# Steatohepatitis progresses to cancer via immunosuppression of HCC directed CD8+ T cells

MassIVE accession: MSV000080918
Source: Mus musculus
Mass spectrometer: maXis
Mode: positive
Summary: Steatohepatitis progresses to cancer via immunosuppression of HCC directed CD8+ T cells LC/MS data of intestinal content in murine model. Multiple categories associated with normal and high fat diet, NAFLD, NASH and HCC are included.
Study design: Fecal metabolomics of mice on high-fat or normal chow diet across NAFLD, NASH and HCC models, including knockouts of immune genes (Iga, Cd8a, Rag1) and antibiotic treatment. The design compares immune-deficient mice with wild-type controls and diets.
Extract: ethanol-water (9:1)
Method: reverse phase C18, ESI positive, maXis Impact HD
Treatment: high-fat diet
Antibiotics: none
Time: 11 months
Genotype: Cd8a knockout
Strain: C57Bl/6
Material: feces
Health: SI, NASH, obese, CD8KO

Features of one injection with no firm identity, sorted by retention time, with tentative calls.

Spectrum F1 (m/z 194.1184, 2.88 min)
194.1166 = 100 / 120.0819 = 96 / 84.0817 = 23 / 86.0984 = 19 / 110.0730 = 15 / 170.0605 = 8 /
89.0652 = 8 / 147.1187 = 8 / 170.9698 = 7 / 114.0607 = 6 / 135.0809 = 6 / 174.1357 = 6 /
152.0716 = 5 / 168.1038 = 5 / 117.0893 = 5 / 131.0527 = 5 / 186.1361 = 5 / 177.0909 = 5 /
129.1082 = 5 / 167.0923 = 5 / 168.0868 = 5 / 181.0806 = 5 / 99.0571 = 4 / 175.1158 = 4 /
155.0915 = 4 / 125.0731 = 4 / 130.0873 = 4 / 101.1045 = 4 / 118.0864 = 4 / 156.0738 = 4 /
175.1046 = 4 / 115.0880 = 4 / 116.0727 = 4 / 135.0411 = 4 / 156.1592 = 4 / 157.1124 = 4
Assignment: By mass alone: 152.0716 C8H10NO2+, 135.0809 C9H11O+, 120.0819 C8H10N+, 84.0817 C5H10N+. Commonly read as 120.0819 (phenylalanine immonium), 84.0817 (lysine or pipecolate immonium), though other structures fit. Candidate ion formulas, none certain: C11H16NO2+ (score 0.36, explains 38%).

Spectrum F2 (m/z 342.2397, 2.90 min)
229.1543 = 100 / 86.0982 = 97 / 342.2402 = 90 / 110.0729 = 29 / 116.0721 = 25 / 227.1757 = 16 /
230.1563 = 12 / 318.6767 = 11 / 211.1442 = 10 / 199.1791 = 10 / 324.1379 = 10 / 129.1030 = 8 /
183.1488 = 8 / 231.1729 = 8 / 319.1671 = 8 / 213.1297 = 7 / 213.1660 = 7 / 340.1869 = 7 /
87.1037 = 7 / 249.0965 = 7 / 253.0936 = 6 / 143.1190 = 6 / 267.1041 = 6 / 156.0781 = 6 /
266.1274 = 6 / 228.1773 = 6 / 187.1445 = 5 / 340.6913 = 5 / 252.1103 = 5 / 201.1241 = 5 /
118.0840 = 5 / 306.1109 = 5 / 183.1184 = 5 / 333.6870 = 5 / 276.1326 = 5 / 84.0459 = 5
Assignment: Ion formula C17H32N3O4+; adduct and structure open. A better scan would help confirm this.

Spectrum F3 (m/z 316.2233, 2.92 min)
157.1342 = 100 <C8H17N2O+> / 185.1288 = 96 <C9H17N2O2+> / 86.0986 = 86 / 316.2260 = 30 <C15H30N3O4+ (precursor)> / 110.0724 = 19 <C5H8N3+> / 158.1390 = 18 /
141.1028 = 14 <C7H13N2O+> / 203.1393 = 13 <C9H19N2O3+> / 188.0718 = 12 / 159.0926 = 12 <C10H11N2+> / 186.1323 = 11 / 116.0723 = 11 /
129.1001 = 10 / 205.0962 = 10 / 201.1207 = 10 / 297.1799 = 9 / 261.1560 = 8 / 139.1108 = 8 /
132.1051 = 8 / 140.0785 = 7 / 170.0600 = 6 <C11H8NO+> / 289.1530 = 6 / 298.1433 = 6 / 147.1140 = 6 <C6H15N2O2+> /
213.1241 = 6 <C10H17N2O3+> / 160.1336 = 5 <C8H18NO2+> / 132.0788 = 5 / 144.0819 = 5 <C10H10N+> / 154.0662 = 5 <C11H8N+> / 314.1824 = 5 /
245.1812 = 5 / 260.1935 = 5 / 301.1543 = 5 / 210.1310 = 5 / 259.1031 = 5 / 309.2042 = 5
Assignment: Ion C15H30N3O4+, likely [M+H]+ of C15H29N3O4; structure open. A better scan would help confirm this.

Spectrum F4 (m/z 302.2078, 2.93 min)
143.1191 = 100 <C7H15N2O+> / 171.1143 = 74 <C8H15N2O2+> / 86.0992 = 57 / 132.1040 = 28 / 302.2057 = 19 <C14H28N3O4+ (precursor)> / 116.0707 = 12 <C5H10NO2+> /
144.1222 = 9 / 110.0728 = 8 / 172.1156 = 8 / 169.1355 = 8 / 129.1024 = 6 <C6H13N2O+> / 197.1271 = 5 /
296.1939 = 4 / 284.1922 = 4 / 75.0577 = 4 / 87.1029 = 4 / 235.1114 = 4 / 84.0472 = 4 /
136.0821 = 4 / 156.0780 = 3 / 189.1225 = 3 / 159.0922 = 3 / 147.1140 = 3 / 261.1612 = 3 /
228.1435 = 3 / 158.0945 = 2 / 218.0988 = 2 / 257.1867 = 2 / 175.1244 = 2 / 133.1083 = 2 /
284.1599 = 2 / 285.1497 = 2 / 146.1210 = 2 / 213.1236 = 2
Assignment: Ion C14H28N3O4+, likely [M+H]+ of C14H27N3O4; structure open. A better scan would help confirm this.
Chance of each structure for C14H27N3O4 [M+H]+: Gly-Leu-Ile, CCC(C)C(NC(=O)C(CC(C)C)NC(=O)CN)C(=O)O, p=0.06; Gly-Leu-Leu, CC(C)CC(NC(=O)C(CC(C)C)NC(=O)CN)C(=O)O, p=0.05; CC(C)CC(N)C(=O)NCC(=O)NC(CC(C)C)C(=O)O, p=0.04; Gly-Ile-Leu, CCC(C)C(NC(=O)CN)C(=O)NC(CC(C)C)C(=O)O, p=0.04; Gly-Ile-Ile, CCC(C)C(NC(=O)C(NC(=O)CN)C(C)CC)C(=O)O, p=0.04; none of these, p=0.77

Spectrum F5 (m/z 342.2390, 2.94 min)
229.1562 = 100 <C11H21N2O3+> / 342.2393 = 78 <C17H32N3O4+ (precursor)> / 86.0990 = 66 / 227.1757 = 26 <C12H23N2O2+> / 199.1806 = 20 <C11H23N2O+> / 211.1443 = 20 <C11H19N2O2+> /
110.0730 = 18 / 183.1489 = 13 / 116.0708 = 11 <C5H10NO2+> / 213.1618 = 8 <C11H21N2O2+> / 230.1562 = 8 / 324.1292 = 8 /
340.6939 = 8 / 173.1309 = 7 / 213.1240 = 7 <C10H17N2O3+> / 185.1662 = 7 <C10H21N2O+> / 118.0861 = 6 <C5H12NO2+> / 212.1474 = 5 /
266.1237 = 5 / 306.1189 = 5 / 319.1780 = 5 / 120.0811 = 5 <C8H10N+> / 231.1689 = 4 / 332.6995 = 4 /
171.1128 = 4 <C8H15N2O2+> / 87.1005 = 4 / 235.1276 = 4 / 187.1448 = 4 / 136.0761 = 4 / 267.1153 = 4 /
84.0836 = 4 / 332.1777 = 4 / 102.0573 = 3 / 145.1092 = 3 / 147.1138 = 3 / 201.1233 = 3
Assignment: Likely diprotin A, CCC(C)C(N)C(=O)N1CCCC1C(=O)NC(C(=O)O)C(C)CC or a close isomer (C17H31N3O4, [M+H]+). Likely class: Carboxylic acids and derivatives.
Chance of each structure for C17H31N3O4 [M+H]+: diprotin A, CCC(C)C(N)C(=O)N1CCCC1C(=O)NC(C(=O)O)C(C)CC, p=0.31; Leu-Pro-Ile, CCC(C)C(NC(=O)C1CCCN1C(=O)C(N)CC(C)C)C(=O)O, p=0.06; Ile-Pro-Leu, CCC(C)C(N)C(=O)N1CCCC1C(=O)NC(CC(C)C)C(=O)O, p=0.04; Leu-Pro-Leu, CC(C)CC(N)C(=O)N1CCCC1C(=O)NC(CC(C)C)C(=O)O, p=0.03; none of these, p=0.56

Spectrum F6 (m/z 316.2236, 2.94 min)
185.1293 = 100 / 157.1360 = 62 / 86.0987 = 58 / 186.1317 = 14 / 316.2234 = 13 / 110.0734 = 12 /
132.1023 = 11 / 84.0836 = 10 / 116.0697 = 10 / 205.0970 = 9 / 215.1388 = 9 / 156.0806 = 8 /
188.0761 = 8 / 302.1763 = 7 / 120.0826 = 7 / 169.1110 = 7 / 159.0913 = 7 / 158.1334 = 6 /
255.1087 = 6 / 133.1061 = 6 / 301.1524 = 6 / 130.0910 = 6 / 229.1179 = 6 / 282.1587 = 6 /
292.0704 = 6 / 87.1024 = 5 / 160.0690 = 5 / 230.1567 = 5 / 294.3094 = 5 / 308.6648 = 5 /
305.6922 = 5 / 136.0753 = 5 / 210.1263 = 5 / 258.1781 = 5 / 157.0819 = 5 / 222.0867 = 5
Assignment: Ion formula C15H30N3O4+; adduct and structure open. A better scan would help confirm this. Much of the strong signal is not assigned to this ion.

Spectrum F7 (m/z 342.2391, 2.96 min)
229.1549 = 100 <C11H21N2O3+> / 342.2389 = 81 <C17H32N3O4+ (precursor)> / 86.0986 = 50 / 227.1747 = 27 / 110.0718 = 21 <C5H8N3+> / 199.1776 = 14 /
211.1438 = 10 / 244.1644 = 8 / 213.1258 = 8 / 129.1035 = 6 <C6H13N2O+> / 201.1227 = 6 / 324.1328 = 6 /
230.1571 = 6 / 231.1685 = 6 / 183.1149 = 5 / 185.1671 = 5 / 319.1789 = 5 / 199.1055 = 5 /
335.6956 = 5 / 340.2219 = 4 / 116.0690 = 4 / 120.0829 = 4 / 158.1003 = 4 / 266.1263 = 4 /
84.0835 = 4 / 340.7011 = 4 / 147.0753 = 4 / 254.1659 = 4 <C16H20N3+ (CH12O4 lost)> / 127.0894 = 4 / 130.0883 = 4 /
245.1551 = 4 / 203.1035 = 4 / 249.0989 = 4 / 174.1329 = 4 / 239.1146 = 4 / 227.1321 = 4
Assignment: Ion C17H32N3O4+, likely [M+H]+ of C17H31N3O4; structure open. A better scan would help confirm this.

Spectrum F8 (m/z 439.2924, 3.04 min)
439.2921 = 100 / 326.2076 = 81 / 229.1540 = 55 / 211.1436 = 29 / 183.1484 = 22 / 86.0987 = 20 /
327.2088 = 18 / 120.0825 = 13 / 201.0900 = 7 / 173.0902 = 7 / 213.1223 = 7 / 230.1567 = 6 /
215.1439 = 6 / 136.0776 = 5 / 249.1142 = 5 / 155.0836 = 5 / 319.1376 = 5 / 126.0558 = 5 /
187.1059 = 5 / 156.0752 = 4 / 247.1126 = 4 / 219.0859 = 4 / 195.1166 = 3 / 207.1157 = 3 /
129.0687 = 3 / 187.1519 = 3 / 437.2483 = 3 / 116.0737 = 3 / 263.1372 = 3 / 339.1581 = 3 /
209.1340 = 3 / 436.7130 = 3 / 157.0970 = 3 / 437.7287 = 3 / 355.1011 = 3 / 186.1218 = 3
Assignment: Ion formula C22H39N4O5+; adduct and structure open. A better scan would help confirm this.

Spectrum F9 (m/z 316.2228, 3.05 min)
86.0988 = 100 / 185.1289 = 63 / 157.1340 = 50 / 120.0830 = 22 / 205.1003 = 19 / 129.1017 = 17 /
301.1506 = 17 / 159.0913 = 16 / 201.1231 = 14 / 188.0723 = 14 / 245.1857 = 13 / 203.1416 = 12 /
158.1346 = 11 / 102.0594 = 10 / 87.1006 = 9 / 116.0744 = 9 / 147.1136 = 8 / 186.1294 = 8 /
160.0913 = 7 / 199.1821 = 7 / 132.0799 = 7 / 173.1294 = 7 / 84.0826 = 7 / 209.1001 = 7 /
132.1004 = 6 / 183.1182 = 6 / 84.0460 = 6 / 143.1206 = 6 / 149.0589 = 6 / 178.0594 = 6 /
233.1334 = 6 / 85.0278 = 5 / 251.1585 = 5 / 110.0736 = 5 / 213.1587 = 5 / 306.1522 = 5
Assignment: Best ion formula, uncertain: C15H30N3O4+. A better scan would help confirm this.

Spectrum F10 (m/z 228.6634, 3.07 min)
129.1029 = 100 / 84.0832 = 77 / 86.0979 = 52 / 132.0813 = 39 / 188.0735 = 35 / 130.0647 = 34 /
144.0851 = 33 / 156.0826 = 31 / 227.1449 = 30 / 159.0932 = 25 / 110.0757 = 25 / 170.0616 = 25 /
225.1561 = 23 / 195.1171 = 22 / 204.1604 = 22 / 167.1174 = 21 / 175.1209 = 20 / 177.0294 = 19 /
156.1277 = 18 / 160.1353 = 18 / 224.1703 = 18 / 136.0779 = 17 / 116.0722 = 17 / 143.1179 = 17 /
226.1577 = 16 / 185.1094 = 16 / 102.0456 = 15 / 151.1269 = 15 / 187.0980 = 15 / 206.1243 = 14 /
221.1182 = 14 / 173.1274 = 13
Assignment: Unassigned.

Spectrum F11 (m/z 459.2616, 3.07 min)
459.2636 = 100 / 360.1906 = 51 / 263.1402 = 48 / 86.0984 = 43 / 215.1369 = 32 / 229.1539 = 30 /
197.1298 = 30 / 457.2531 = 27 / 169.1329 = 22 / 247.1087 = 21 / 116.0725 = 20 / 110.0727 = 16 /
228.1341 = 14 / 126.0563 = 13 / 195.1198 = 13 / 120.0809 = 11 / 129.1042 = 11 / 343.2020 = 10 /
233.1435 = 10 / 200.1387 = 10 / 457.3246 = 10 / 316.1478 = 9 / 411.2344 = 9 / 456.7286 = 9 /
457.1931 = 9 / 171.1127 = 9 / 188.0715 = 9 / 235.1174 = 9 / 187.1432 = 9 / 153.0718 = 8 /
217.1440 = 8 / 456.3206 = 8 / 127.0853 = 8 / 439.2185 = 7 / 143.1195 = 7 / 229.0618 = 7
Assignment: By mass alone: 126.0563 C6H8NO2+, 120.0809 C8H10N+. Commonly read as 120.0809 (phenylalanine immonium), though other structures fit.

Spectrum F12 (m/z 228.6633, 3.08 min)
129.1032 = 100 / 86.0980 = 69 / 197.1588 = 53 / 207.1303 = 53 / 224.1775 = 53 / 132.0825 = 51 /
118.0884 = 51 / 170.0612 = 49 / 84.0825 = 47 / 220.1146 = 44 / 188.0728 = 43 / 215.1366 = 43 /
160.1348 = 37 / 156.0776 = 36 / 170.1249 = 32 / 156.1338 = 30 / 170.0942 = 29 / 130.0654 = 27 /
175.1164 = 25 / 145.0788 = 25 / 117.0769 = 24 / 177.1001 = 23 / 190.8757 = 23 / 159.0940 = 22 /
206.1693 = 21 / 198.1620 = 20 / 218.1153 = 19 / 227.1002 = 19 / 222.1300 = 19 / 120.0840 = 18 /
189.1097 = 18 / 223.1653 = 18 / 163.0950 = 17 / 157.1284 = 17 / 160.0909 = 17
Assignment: Unknown.

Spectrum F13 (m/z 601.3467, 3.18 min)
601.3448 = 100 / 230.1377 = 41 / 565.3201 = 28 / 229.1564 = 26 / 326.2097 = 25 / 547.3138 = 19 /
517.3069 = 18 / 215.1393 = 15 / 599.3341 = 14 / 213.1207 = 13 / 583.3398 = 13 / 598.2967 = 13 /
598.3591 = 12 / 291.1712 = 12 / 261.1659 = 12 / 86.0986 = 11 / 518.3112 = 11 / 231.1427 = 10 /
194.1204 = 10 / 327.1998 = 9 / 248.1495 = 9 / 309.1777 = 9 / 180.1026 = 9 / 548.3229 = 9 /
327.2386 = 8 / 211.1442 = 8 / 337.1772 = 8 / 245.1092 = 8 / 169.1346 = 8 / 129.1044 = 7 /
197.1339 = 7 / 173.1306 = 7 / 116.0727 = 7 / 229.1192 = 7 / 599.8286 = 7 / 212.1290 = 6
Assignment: Mass differences fit H2O to 583.3398. By mass alone: 169.1346 C9H17N2O+.

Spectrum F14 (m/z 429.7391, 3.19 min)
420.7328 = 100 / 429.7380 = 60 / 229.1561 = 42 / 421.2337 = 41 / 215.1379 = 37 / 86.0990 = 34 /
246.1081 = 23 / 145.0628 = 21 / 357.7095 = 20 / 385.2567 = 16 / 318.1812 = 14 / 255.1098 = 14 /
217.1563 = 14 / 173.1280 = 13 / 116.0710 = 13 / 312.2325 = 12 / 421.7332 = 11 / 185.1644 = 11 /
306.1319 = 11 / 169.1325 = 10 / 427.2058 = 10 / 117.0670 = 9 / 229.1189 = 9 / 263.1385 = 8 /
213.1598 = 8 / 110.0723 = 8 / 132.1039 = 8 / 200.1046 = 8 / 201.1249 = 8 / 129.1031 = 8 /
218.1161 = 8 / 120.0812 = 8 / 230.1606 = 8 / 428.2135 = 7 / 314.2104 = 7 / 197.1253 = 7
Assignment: By mass alone: 129.1031 C6H13N2O+, 120.0812 C8H10N+, 116.0710 C5H10NO2+.

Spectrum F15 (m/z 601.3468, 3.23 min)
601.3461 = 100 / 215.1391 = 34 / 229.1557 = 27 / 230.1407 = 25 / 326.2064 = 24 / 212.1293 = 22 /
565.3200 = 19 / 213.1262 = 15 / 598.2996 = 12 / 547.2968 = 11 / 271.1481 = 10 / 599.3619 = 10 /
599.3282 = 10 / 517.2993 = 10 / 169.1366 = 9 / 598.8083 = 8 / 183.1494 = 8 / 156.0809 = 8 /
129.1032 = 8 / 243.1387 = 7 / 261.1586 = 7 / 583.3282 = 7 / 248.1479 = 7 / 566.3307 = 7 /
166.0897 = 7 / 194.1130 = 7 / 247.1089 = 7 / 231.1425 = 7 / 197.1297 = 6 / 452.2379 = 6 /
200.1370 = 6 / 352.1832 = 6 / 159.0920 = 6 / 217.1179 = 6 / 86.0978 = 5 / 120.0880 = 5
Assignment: By mass alone: 159.0920 C10H11N2+, 156.0809 C11H10N+, 129.1032 C6H13N2O+. Commonly read as 159.0920 (tryptophan immonium), though other structures fit.

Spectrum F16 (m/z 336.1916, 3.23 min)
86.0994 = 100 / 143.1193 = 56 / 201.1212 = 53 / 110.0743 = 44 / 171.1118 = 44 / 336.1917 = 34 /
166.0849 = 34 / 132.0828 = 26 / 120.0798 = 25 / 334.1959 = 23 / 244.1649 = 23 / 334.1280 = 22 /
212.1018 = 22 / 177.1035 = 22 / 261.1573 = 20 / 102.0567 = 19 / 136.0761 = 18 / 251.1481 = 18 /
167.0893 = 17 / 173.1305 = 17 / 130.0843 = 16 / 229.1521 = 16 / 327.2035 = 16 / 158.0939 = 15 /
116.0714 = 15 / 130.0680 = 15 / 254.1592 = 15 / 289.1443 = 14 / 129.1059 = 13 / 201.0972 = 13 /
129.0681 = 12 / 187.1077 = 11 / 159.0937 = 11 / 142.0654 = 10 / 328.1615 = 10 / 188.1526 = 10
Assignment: Best ion formula, uncertain: C17H26N3O4+. Much of the strong signal is not assigned to this ion.
